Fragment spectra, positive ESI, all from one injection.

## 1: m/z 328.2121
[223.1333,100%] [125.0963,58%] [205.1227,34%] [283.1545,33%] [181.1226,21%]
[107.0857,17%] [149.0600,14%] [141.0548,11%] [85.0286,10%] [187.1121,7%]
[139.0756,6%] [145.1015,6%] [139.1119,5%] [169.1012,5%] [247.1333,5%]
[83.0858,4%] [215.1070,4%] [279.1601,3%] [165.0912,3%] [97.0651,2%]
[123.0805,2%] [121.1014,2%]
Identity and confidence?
Likely formula C17H26O5 ([M+NH4]+, ion C17H30NO5+). RT 472 s.
Annotated peaks: 283.1545 C15H23O5+; 247.1333 C15H19O3+; 223.1333 C13H19O3+; 215.1070 C14H15O2+; 181.1226 C11H17O2+; 169.1012 C13H13+; 149.0600 C9H9O2+; 145.1015 C11H13+; 141.0548 C7H9O3+; 139.1119 C9H15O+; 139.0756 C8H11O2+; 125.0963 C8H13O+; 107.0857 C8H11+; 85.0286 C4H5O2+; 83.0858 C6H11+

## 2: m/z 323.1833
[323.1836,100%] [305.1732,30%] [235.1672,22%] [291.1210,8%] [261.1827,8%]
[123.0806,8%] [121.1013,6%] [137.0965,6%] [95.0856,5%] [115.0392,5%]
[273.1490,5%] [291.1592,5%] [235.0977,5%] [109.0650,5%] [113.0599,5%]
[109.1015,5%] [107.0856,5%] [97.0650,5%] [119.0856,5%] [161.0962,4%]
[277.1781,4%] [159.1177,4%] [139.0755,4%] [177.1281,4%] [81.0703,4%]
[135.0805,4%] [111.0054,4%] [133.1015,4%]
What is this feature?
Best ion formula, uncertain: C16H28NaO5+. A better scan would help confirm this. RT 476 s.
Annotated peaks: 323.1836 C16H28NaO5+ (precursor); 305.1732 C16H26NaO4+; 277.1781 C15H26NaO3+; 261.1827 C15H26NaO2+; 235.1672 C13H24NaO2+; 177.1281 C12H17O+; 161.0962 C11H13O+; 159.1177 C12H15+; 139.0755 C8H11O2+; 137.0965 C9H13O+; 135.0805 C9H11O+; 119.0856 C9H11+; 115.0392 C5H7O3+; 113.0599 C6H9O2+; 111.0054 C3H4NaO3+; 109.1015 C8H13+; 109.0650 C7H9O+; 107.0856 C8H11+; 97.0650 C6H9O+; 95.0856 C7H11+; 81.0703 C6H9+

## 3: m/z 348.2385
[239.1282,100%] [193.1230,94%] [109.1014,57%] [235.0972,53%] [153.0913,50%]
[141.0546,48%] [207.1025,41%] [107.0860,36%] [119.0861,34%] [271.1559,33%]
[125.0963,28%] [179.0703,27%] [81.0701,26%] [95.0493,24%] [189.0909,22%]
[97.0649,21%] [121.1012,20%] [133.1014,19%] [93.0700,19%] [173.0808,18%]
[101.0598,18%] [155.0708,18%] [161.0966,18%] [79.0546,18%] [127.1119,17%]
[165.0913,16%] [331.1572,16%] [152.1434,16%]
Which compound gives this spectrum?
The ion is C17H34NO6+. This ion alone may not settle the call. RT 474 s.
Annotated peaks: 189.0909 C12H13O2+; 179.0703 C10H11O3+; 173.0808 C8H13O4+; 165.0913 C10H13O2+; 161.0966 C11H13O+; 155.0708 C8H11O3+; 153.0913 C9H13O2+; 152.1434 C10H18N+; 141.0546 C7H9O3+; 127.1119 C8H15O+; 125.0963 C8H13O+; 119.0861 C9H11+; 109.1014 C8H13+; 107.0860 C8H11+; 101.0598 C5H9O2+; 97.0649 C6H9O+; 95.0493 C6H7O+; 93.0700 C7H9+; 81.0701 C6H9+; 79.0546 C6H7+

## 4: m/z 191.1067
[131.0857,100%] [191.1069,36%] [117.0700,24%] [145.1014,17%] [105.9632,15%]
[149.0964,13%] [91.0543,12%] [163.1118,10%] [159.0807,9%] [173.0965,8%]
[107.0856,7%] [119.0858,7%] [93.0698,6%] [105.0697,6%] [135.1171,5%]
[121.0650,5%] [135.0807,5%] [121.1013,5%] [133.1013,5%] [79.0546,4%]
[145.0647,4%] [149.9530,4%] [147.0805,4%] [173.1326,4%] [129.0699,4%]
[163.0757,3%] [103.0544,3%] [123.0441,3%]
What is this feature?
The ion is C12H15O2+. A better scan would help confirm this. RT 477 s.
Annotated peaks: 191.1069 C12H15O2+ (precursor); 173.0965 C12H13O+; 163.1118 C11H15O+; 159.0807 C11H11O+; 149.0964 C10H13O+; 145.1014 C11H13+; 135.1171 C10H15+; 135.0807 C9H11O+; 131.0857 C10H11+; 121.0650 C8H9O+; 119.0858 C9H11+; 117.0700 C9H9+; 107.0856 C8H11+; 105.0697 C8H9+; 93.0698 C7H9+; 91.0543 C7H7+; 79.0546 C6H7+

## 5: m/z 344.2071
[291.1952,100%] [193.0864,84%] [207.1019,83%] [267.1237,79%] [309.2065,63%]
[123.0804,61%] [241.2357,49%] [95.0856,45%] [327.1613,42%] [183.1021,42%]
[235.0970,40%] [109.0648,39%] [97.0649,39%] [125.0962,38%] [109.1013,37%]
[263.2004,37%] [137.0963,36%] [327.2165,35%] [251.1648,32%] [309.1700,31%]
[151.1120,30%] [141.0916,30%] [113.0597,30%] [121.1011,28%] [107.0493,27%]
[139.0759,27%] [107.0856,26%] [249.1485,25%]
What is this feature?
Best ion formula, uncertain: C17H30NO6+. This spectrum alone may not be enough to confirm it. RT 502 s.
Annotated peaks: 309.1700 C17H25O5+; 267.1237 C14H19O5+; 251.1648 C15H23O3+; 249.1485 C15H21O3+; 183.1021 C10H15O3+; 151.1120 C10H15O+; 141.0916 C8H13O2+; 139.0759 C8H11O2+; 137.0963 C9H13O+; 125.0962 C8H13O+; 113.0597 C6H9O2+; 109.1013 C8H13+; 109.0648 C7H9O+; 107.0856 C8H11+; 107.0493 C7H7O+; 97.0649 C6H9O+; 95.0856 C7H11+

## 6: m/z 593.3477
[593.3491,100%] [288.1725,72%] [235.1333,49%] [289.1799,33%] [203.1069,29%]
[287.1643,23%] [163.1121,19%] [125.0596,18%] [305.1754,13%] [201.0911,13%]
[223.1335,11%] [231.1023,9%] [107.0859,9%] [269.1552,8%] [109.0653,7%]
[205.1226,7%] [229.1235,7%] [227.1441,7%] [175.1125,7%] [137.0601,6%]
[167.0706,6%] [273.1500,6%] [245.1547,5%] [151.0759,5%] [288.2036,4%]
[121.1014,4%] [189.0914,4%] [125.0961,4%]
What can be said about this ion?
Fragments with one fitting formula: 167.0706 C9H11O3+, 163.1121 C11H15O+, 151.0759 C9H11O2+, 137.0601 C8H9O2+, 125.0961 C8H13O+, 125.0596 C7H9O2+, 109.0653 C7H9O+, 107.0859 C8H11+. RT 484 s.

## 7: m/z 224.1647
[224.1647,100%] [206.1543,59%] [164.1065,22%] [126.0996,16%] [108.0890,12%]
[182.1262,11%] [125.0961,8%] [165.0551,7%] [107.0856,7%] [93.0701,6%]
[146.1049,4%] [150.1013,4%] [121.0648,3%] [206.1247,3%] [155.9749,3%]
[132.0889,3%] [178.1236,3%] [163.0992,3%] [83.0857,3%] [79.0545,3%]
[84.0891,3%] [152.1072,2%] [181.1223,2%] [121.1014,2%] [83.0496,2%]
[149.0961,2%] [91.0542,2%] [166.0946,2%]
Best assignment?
Likely formula C13H21NO2 ([M+H]+, ion C13H22NO2+). RT 473 s.
Ranked candidates for C13H21NO2 [M+H]+: 5% CC(C)C=C1CC(C)(O)C2CCCN2C1=O; 5% CC12CCC(C(=CNCCO)C1=O)C2(C)C (in silico); 90% none of these
Annotated peaks: 224.1647 C13H22NO2+ (precursor); 206.1543 C13H20NO+; 178.1236 C11H16NO+; 164.1065 C10H14NO+; 152.1072 C9H14NO+; 125.0961 C8H13O+; 121.0648 C8H9O+; 107.0856 C8H11+; 93.0701 C7H9+; 83.0857 C6H11+; 79.0545 C6H7+

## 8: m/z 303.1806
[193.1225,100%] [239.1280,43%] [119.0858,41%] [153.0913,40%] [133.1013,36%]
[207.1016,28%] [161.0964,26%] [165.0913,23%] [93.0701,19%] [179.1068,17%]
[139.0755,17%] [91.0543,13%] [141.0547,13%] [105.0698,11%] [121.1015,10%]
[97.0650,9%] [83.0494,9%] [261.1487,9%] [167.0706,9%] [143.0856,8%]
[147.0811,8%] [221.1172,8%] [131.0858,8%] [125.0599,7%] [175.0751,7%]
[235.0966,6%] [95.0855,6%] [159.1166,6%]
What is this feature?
Likely formula C15H26O6 ([M+H]+, ion C15H27O6+). RT 476 s.
Annotated peaks: 239.1280 C13H19O4+; 221.1172 C13H17O3+; 207.1016 C12H15O3+; 193.1225 C12H17O2+; 165.0913 C10H13O2+; 161.0964 C11H13O+; 159.1166 C12H15+; 153.0913 C9H13O2+; 147.0811 C10H11O+; 143.0856 C11H11+; 141.0547 C7H9O3+; 139.0755 C8H11O2+; 131.0858 C10H11+; 125.0599 C7H9O2+; 119.0858 C9H11+; 105.0698 C8H9+; 97.0650 C6H9O+; 95.0855 C7H11+; 93.0701 C7H9+; 91.0543 C7H7+; 83.0494 C5H7O+

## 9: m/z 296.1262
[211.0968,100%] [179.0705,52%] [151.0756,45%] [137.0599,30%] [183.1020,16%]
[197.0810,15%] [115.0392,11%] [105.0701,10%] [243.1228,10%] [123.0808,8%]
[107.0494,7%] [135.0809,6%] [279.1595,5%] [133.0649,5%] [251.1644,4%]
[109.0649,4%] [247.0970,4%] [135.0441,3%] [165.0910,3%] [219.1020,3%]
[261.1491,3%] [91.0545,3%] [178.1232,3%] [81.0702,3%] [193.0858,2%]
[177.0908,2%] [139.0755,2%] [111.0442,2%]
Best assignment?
Fragments with one fitting formula: 151.0756 C9H11O2+, 137.0599 C8H9O2+, 135.0809 C9H11O+, 115.0392 C5H7O3+, 107.0494 C7H7O+, 105.0701 C8H9+. Tentative formulas, best first: C11H23NO6P+, score 0.50. RT 473 s.

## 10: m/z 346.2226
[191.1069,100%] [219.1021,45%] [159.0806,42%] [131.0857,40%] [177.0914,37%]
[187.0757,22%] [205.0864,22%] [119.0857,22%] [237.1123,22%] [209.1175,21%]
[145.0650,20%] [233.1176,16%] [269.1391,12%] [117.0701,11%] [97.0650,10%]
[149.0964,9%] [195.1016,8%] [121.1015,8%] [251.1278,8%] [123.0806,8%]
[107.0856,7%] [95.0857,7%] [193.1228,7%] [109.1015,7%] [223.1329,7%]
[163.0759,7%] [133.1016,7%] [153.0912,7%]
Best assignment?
Likely calcium adduct ion: CaC12H35N4O3Na+. RT 475 s.

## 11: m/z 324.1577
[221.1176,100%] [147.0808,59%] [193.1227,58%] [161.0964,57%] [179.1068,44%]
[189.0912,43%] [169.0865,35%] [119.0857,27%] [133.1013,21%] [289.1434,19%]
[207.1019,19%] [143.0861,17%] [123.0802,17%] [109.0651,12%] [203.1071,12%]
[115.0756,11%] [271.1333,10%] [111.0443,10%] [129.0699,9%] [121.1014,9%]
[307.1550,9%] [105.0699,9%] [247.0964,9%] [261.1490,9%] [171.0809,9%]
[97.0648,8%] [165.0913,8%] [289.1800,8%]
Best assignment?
Fragments with one fitting formula: 169.0865 C9H13O3+, 165.0913 C10H13O2+, 143.0861 C11H11+, 129.0699 C10H9+, 119.0857 C9H11+, 115.0756 C6H11O2+, 111.0443 C6H7O2+, 109.0651 C7H9O+, 105.0699 C8H9+, 97.0648 C6H9O+. RT 473 s.

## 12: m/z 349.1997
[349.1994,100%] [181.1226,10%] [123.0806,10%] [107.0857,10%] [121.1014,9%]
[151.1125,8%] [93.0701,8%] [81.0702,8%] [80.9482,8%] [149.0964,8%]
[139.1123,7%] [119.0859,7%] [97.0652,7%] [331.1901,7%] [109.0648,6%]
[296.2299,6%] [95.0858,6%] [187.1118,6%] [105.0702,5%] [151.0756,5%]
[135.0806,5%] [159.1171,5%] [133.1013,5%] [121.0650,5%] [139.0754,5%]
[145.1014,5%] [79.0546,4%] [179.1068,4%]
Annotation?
Best ion formula, uncertain: C18H30NaO5+. This ion alone may not settle the call. RT 484 s.
Annotated peaks: 349.1994 C18H30NaO5+ (precursor); 187.1118 C13H15O+; 181.1226 C11H17O2+; 179.1068 C11H15O2+; 159.1171 C12H15+; 151.1125 C10H15O+; 151.0756 C9H11O2+; 149.0964 C10H13O+; 145.1014 C11H13+; 139.1123 C9H15O+; 139.0754 C8H11O2+; 135.0806 C9H11O+; 121.0650 C8H9O+; 119.0859 C9H11+; 109.0648 C7H9O+; 107.0857 C8H11+; 105.0702 C8H9+; 97.0652 C6H9O+; 95.0858 C7H11+; 93.0701 C7H9+; 81.0702 C6H9+; 79.0546 C6H7+

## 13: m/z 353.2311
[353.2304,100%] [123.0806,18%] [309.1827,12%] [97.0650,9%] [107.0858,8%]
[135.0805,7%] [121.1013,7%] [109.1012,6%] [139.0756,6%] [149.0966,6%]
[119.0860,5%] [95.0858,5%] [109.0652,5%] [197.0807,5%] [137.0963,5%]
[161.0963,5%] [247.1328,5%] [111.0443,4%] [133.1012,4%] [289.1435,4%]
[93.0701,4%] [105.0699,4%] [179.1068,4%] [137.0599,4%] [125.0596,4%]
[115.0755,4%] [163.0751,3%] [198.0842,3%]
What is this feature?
Fragments with one fitting formula: 149.0966 C10H13O+, 139.0756 C8H11O2+, 137.0963 C9H13O+, 137.0599 C8H9O2+, 135.0805 C9H11O+, 125.0596 C7H9O2+, 119.0860 C9H11+, 115.0755 C6H11O2+, 111.0443 C6H7O2+, 109.1012 C8H13+, 109.0652 C7H9O+, 107.0858 C8H11+, 105.0699 C8H9+, 97.0650 C6H9O+, 95.0858 C7H11+, 93.0701 C7H9+. RT 486 s.

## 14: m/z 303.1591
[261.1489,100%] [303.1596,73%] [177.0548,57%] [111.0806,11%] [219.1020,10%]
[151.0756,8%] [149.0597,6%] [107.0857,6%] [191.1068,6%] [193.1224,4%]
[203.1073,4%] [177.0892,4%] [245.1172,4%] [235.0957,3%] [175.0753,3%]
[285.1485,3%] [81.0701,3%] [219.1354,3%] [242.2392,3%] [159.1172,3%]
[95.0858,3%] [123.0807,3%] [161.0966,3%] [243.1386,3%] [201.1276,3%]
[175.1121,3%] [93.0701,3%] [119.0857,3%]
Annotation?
Best ion formula, uncertain: C18H23O4+. This spectrum alone may not be enough to confirm it. RT 489 s.
Annotated peaks: 303.1596 C18H23O4+ (precursor); 261.1489 C16H21O3+; 219.1020 C13H15O3+; 203.1073 C13H15O2+; 193.1224 C12H17O2+; 191.1068 C12H15O2+; 177.0548 C10H9O3+; 151.0756 C9H11O2+; 149.0597 C9H9O2+; 111.0806 C7H11O+; 107.0857 C8H11+

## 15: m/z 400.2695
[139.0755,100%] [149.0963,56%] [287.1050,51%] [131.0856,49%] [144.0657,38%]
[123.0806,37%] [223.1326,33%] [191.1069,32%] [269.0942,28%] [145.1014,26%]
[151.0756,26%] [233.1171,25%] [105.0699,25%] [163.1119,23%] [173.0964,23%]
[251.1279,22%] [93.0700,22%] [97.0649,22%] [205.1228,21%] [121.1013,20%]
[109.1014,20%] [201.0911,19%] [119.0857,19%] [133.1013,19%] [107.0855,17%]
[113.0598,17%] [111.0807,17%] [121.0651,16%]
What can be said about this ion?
The ion is C21H38NO6+. A better scan would help confirm this. RT 489 s.
Annotated peaks: 223.1326 C13H19O3+; 205.1228 C13H17O2+; 201.0911 C13H13O2+; 191.1069 C12H15O2+; 173.0964 C12H13O+; 163.1119 C11H15O+; 151.0756 C9H11O2+; 149.0963 C10H13O+; 145.1014 C11H13+; 139.0755 C8H11O2+; 131.0856 C10H11+; 121.0651 C8H9O+; 119.0857 C9H11+; 113.0598 C6H9O2+; 111.0807 C7H11O+; 109.1014 C8H13+; 107.0855 C8H11+; 105.0699 C8H9+; 97.0649 C6H9O+; 93.0700 C7H9+

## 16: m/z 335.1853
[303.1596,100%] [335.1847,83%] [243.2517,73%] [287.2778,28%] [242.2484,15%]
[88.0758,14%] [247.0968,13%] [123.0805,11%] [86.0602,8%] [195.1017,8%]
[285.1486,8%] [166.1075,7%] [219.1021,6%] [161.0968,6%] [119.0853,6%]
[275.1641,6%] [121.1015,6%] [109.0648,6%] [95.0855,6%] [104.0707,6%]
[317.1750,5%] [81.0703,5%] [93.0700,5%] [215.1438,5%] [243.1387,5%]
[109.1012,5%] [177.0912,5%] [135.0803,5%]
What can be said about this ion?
Likely formula C19H26O5 ([M+H]+, ion C19H27O5+). RT 496 s.

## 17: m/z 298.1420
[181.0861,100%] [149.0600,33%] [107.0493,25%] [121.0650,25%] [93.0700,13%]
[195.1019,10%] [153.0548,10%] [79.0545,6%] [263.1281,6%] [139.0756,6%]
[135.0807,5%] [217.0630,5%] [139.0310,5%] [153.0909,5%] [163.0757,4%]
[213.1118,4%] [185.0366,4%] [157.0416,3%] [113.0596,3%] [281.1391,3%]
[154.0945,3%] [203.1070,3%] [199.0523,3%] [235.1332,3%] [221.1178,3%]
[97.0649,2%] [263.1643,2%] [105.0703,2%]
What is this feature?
Fragments with one fitting formula: 153.0548 C8H9O3+, 139.0756 C8H11O2+, 135.0807 C9H11O+, 121.0650 C8H9O+, 107.0493 C7H7O+, 93.0700 C7H9+, 79.0545 C6H7+. RT 482 s.

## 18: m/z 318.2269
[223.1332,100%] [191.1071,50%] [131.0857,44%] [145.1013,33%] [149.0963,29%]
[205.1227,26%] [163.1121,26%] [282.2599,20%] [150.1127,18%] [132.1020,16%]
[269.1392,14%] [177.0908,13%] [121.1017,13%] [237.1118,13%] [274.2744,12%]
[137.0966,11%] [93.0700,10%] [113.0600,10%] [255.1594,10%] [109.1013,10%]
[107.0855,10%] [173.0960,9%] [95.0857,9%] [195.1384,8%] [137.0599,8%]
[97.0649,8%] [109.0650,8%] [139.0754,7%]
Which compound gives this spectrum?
Best ion formula, uncertain: C16H32NO5+. A better scan would help confirm this. RT 486 s.
Annotated peaks: 255.1594 C14H23O4+; 223.1332 C13H19O3+; 205.1227 C13H17O2+; 173.0960 C12H13O+; 163.1121 C11H15O+; 150.1127 C6H16NO3+; 149.0963 C10H13O+; 145.1013 C11H13+; 139.0754 C8H11O2+; 137.0966 C9H13O+; 137.0599 C8H9O2+; 132.1020 C6H14NO2+; 131.0857 C10H11+; 113.0600 C6H9O2+; 109.1013 C8H13+; 109.0650 C7H9O+; 107.0855 C8H11+; 97.0649 C6H9O+; 95.0857 C7H11+; 93.0700 C7H9+

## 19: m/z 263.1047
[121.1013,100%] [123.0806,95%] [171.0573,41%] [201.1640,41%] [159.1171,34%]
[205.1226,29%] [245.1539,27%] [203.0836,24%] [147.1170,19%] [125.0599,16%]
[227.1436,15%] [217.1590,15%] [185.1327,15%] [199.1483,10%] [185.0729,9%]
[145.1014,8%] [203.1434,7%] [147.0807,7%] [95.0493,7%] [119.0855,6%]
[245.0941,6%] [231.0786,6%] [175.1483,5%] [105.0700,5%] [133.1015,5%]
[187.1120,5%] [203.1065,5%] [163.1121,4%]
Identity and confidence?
Best ion formula, uncertain: C13H20KO3+. RT 479 s.
Annotated peaks: 245.0941 C13H18KO2+; 231.0786 C12H16KO2+; 205.1226 C13H17O2+; 203.0836 C11H16KO+; 187.1120 C13H15O+; 185.0729 C11H14K+; 171.0573 C10H12K+; 163.1121 C11H15O+; 159.1171 C12H15+; 147.1170 C11H15+; 147.0807 C10H11O+; 145.1014 C11H13+; 125.0599 C7H9O2+; 119.0855 C9H11+; 105.0700 C8H9+; 95.0493 C6H7O+

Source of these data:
Source: Pseudo-nitzschia cuspidata
Instrument: Q Exactive
Method: Q Exactive
Treatment: jasmonic acid
Project: 220420 PcuspJA EnvMetabOrbi
Repository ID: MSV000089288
